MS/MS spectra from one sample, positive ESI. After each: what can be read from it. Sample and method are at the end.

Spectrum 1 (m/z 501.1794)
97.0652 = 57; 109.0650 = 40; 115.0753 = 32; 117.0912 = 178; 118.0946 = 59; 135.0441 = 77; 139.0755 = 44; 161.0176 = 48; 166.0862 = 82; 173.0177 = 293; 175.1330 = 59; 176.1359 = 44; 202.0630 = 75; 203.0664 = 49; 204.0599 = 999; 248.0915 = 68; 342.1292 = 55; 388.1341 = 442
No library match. Formula: undetermined. By mass alone: 117.0912 C6H13O2+, 97.0652 C6H9O+. RT 7.8 min.

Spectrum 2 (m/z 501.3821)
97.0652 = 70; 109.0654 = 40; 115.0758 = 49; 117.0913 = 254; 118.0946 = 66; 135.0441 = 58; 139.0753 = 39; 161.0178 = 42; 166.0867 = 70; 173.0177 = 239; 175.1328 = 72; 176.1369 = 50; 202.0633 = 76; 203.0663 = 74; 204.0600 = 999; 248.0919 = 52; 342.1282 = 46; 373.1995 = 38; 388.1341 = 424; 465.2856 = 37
The ion is C24H54NO9+. What was isolated is the M+1 isotope of that ion. RT 7.8 min.

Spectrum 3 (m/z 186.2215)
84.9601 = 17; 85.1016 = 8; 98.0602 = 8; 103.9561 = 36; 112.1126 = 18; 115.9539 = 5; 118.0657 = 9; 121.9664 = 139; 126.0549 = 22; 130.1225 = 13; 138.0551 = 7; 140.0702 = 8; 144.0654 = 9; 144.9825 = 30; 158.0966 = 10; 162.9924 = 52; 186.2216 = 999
Best ion formula, uncertain: C12H28N+. The call may need more than this one scan. RT 7.8 min.

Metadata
Source given for the study: environmental samples
Instrument: Q Exactive
Preparation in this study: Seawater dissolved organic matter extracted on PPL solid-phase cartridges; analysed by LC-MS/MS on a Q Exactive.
Run details: material: seawater dissolved organic matter (PPL extract); extract: PPL solid phase extraction; setting: coastal survey (MBHUI)
Title: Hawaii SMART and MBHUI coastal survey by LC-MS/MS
